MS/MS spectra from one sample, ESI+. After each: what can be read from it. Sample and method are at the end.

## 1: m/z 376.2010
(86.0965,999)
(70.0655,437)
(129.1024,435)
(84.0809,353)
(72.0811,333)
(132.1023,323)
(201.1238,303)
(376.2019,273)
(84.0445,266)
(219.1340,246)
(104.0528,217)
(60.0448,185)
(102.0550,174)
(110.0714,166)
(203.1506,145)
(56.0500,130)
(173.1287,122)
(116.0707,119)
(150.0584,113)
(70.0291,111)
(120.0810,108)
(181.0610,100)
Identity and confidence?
Tentative formulas, best first: C15H30N5O4S+ (score 0.23, explains 100%). Small ions: 129.1024 C6H13N2O+, 86.0965 C5H12N+, 84.0809 C5H10N+, 72.0811 C4H10N+, 70.0655 C4H8N+. Commonly read as 86.0965 (leucine or isoleucine immonium), 84.0809 (lysine or pipecolate immonium), 70.0655 (proline immonium), though other structures fit. tR 57 s.

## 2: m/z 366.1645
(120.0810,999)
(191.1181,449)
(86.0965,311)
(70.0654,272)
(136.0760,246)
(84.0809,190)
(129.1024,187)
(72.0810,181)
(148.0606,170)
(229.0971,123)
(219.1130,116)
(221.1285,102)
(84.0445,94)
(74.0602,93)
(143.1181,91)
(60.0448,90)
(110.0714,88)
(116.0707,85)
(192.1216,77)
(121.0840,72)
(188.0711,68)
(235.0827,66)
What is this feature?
[M+H]+ of C17H23N3O6; a weak lead is Ala-Phe-Glu, CC(N)C(=O)NC(Cc1ccccc1)C(=O)NC(CCC(=O)O)C(=O)O or something close to it. Estimated probability 0.51. tR 52 s.
Structure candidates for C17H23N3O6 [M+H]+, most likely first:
  Ala-Phe-Glu, CC(N)C(=O)NC(Cc1ccccc1)C(=O)NC(CCC(=O)O)C(=O)O, p=9%
  Phe-Ala-Glu, CC(NC(=O)C(N)Cc1ccccc1)C(=O)NC(CCC(=O)O)C(=O)O, p=8%
  other, p=83%

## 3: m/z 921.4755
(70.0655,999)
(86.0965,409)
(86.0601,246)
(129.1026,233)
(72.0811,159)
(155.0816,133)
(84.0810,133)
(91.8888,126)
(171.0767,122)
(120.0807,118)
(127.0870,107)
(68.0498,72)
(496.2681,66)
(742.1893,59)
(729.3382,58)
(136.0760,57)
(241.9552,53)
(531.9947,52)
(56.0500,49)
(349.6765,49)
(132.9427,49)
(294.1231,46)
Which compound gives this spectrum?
Small ions: 129.1026 C6H13N2O+, 86.0965 C5H12N+, 86.0601 C4H8NO+, 72.0811 C4H10N+, 70.0655 C4H8N+. Commonly read as 86.0965 (leucine or isoleucine immonium), 70.0655 (proline immonium), though other structures fit. tR 169 s.

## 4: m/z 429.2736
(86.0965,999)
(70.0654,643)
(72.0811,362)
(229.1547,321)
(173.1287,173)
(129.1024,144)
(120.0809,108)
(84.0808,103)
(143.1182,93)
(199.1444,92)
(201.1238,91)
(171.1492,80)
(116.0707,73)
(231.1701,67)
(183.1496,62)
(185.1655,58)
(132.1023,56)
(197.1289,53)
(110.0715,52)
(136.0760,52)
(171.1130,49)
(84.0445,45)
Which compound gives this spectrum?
Tentative formulas, best first: C25H37N2O4+ (score 0.19, explains 97%). Small ions: 173.1287 C8H17N2O2+, 129.1024 C6H13N2O+, 86.0965 C5H12N+, 72.0811 C4H10N+, 70.0654 C4H8N+. Commonly read as 86.0965 (leucine or isoleucine immonium), 70.0654 (proline immonium), though other structures fit. tR 163 s.

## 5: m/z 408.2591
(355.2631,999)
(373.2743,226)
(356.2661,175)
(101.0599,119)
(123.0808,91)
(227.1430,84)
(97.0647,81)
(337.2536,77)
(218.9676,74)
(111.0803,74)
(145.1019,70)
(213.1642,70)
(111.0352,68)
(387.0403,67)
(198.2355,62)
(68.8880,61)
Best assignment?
Composition C19H38NO8+; not identified further. A better scan would help confirm this. Some main peaks are unassigned, so the spectrum may be mixed. tR 236 s.

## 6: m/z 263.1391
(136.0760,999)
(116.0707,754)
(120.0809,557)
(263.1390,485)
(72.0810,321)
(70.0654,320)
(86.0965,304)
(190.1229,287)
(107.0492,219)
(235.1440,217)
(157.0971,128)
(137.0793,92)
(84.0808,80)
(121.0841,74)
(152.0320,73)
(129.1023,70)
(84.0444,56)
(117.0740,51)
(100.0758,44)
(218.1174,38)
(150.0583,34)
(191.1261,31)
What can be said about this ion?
Likely formula C14H18N2O3 ([M+H]+, ion C14H19N2O3+). Estimated probability 0.84. tR 141 s.

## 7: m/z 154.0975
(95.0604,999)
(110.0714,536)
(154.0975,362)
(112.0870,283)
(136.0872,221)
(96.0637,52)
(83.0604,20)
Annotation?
Likely N-Acetylhistamine, CC(=O)NCCc1c[nH]cn1 (C7H11N3O, [M+H]+). Estimated probability 0.85. tR 17 s.
Structure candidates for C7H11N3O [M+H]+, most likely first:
  N-Acetylhistamine, CC(=O)NCCc1c[nH]cn1, p=85%
  other, p=15%

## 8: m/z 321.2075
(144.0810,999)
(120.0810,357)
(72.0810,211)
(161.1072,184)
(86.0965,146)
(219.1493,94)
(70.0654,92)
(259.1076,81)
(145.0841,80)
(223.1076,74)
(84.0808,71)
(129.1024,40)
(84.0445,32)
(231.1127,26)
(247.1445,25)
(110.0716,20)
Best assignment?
Tentative formulas, best first: C20H25N4+ (score 0.31, explains 63%). Small ions: 161.1072 C10H13N2+, 144.0810 C10H10N+, 120.0810 C8H10N+, 86.0965 C5H12N+, 72.0810 C4H10N+. Commonly read as 120.0810 (phenylalanine immonium), though other structures fit. tR 82 s.

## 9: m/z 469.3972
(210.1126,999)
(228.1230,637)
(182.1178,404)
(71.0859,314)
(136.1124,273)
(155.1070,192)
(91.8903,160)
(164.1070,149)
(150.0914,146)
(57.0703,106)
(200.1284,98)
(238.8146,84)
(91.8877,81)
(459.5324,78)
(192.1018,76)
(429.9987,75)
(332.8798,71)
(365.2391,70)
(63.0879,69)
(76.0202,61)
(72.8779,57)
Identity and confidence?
Small ions: 164.1070 C10H14NO+, 155.1070 C9H15O2+, 150.0914 C9H12NO+, 136.1124 C9H14N+, 71.0859 C5H11+. tR 448 s.

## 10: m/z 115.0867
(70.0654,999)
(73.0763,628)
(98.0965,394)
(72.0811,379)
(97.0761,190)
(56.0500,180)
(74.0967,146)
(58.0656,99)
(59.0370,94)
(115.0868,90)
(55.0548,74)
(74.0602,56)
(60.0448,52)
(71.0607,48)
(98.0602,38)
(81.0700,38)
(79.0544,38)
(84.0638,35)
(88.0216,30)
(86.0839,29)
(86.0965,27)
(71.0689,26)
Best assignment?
Likely formula C5H10N2O ([M+H]+, ion C5H11N2O+). Estimated probability 0.89. tR 429 s.

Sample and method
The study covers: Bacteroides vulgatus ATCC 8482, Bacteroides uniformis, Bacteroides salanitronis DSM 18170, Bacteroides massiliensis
Mass spectrometer: Q Exactive
Preparation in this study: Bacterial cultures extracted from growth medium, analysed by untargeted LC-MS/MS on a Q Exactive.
Time: 72 h
Treatment: bile acids added
Material: bacterial culture
Strain: G000209385 | Lachnospiraceae bacterium 2_1_58
Title: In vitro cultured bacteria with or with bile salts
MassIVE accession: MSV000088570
